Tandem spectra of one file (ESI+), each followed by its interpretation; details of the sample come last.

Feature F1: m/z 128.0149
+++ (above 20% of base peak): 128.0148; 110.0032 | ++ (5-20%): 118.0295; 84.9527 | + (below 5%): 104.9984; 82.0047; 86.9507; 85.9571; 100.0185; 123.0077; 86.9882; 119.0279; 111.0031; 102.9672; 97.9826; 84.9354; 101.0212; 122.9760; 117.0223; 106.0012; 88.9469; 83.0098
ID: Composition C5H6NOS+; not identified further. A better scan would help confirm this. Observed at 12 s.

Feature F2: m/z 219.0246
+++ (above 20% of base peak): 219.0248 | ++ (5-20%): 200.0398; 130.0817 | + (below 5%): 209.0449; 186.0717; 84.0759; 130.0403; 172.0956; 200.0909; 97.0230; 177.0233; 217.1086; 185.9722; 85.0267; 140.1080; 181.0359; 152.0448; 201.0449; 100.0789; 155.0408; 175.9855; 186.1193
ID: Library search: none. No confident formula. Observed at 15 s.

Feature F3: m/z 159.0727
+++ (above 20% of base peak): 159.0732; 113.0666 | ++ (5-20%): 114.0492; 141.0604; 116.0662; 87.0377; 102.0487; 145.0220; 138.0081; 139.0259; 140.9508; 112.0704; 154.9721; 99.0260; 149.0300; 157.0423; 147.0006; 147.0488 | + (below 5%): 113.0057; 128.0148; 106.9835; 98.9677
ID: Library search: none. No confident formula. Neutral losses: H2O to 141.0604, HNCO to 116.0662, CH2O2 to 113.0666. Observed at 16 s.

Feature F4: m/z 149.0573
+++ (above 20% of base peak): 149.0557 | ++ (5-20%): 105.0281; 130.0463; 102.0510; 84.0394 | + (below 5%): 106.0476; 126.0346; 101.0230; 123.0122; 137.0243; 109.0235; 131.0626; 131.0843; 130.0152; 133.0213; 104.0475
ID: Ion formula probably C7H10NaO2+. A better scan would help confirm this. Observed at 18 s.

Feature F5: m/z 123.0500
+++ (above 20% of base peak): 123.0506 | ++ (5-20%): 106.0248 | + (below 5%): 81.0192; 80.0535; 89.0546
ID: Ion formula probably CH7N4O3+. A better scan would help confirm this. Observed at 20 s.

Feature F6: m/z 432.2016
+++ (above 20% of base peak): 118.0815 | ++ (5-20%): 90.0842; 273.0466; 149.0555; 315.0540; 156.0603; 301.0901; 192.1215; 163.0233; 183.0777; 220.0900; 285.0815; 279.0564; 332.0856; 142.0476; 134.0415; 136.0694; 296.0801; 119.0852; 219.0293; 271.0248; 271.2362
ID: Ion formula probably C23H30NO7+. A better scan would help confirm this. Much of the strong signal is not assigned to this ion. Observed at 20 s.

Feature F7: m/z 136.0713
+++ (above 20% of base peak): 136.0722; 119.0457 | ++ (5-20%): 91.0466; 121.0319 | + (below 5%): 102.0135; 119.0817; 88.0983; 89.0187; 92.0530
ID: Ion formula probably C3H10N3O3+. Observed at 21 s.

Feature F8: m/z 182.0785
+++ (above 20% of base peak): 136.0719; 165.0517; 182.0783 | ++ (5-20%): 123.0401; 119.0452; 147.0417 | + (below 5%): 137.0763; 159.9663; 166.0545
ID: Ion formula probably C7H13NNaO3+. A better scan would help confirm this. Confidence 0.74. Observed at 22 s.
Annotated peaks: 119.0452 = C6H8NaO+ (CH5NO2 lost); 123.0401 = C5H8NaO2+ (C2H5NO lost); 136.0719 = C6H11NNaO+ (CH2O2 lost); 165.0517 = C7H10NaO3+ (NH3 lost); 182.0783 = precursor

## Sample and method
Organism or sample type: Homo sapiens
MS platform: maXis
Study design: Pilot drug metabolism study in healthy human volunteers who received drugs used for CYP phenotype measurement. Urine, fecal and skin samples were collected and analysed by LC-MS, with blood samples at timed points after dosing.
Material: skin
Clinical group: healthy
Project: DrugMetabolism
MassIVE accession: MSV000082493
